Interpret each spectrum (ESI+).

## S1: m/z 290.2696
strong (>30%): 242.2487 [C15H32NO+]
medium (5-30%): 290.2664 [precursor] 243.2487 118.0864 [C5H12NO2+] 88.0743
weak (<5%): 242.2185
Identity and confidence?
C16H36NO3+; most likely C16H35NO3 as [M+H]+. No structure assigned. Class: Organonitrogen compounds. Observed at 5.8 min.
Ranked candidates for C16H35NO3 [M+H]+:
- N,N-bis(2-hydroxyethyl)dodecan-1-amine oxide, CCCCCCCCCCCC[N+]([O-])(CCO)CCO 46%
- something else 54%

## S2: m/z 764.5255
strong (>30%): 764.5257 [precursor]
medium (5-30%): 184.0750 [C12H10NO+] 467.3076 117.0923 409.2663 438.2877 737.4976
weak (<5%): 467.8062 505.3350 525.3521 496.3326 447.2991 [C26H41NO5+•] 496.8305 389.2563 679.4562 [C38H66NO7P+•] 583.8931 175.1328 185.0804
What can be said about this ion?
Tentative composition C43H75NO8P+. Observed at 10.1 min.

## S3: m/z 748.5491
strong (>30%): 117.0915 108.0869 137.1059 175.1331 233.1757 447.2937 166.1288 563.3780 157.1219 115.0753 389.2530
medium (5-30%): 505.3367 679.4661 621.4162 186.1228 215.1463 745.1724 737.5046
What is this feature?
Fragments with one fitting formula: 117.0915 C6H13O2+. Observed at 10.4 min.

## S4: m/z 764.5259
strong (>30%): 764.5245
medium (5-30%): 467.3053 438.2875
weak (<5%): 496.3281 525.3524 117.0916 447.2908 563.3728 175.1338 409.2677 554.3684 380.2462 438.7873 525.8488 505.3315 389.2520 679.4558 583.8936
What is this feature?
Fragments with one fitting formula: 117.0916 C6H13O2+. Observed at 10.9 min.

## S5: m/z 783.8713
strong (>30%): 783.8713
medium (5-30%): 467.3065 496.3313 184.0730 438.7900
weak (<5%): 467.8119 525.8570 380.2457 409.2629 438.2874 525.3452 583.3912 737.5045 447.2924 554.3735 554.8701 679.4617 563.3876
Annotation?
Unknown. Observed at 10.9 min.

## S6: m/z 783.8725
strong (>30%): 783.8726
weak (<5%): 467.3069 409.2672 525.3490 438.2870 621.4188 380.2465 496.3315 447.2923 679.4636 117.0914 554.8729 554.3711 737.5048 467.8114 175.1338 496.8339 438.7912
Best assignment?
Fragments with one fitting formula: 117.0914 C6H13O2+. Observed at 11.0 min.

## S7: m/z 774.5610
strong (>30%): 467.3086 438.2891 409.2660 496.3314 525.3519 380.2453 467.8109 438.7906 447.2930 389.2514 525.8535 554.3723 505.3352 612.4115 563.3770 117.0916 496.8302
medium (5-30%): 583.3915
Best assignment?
Fragments with one fitting formula: 117.0916 C6H13O2+. Observed at 11.0 min.

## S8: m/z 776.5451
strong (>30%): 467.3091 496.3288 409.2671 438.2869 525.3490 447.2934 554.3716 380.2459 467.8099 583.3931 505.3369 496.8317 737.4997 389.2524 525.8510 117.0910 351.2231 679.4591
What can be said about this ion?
Unassigned. Observed at 11.2 min.

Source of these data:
Instrument: maXis
Sample: run type: blank; method: maXis Impact, C18 RP-UHPLC, positive mode LC-MS/MS
Study: GFOP - Food - Plate4 fermented
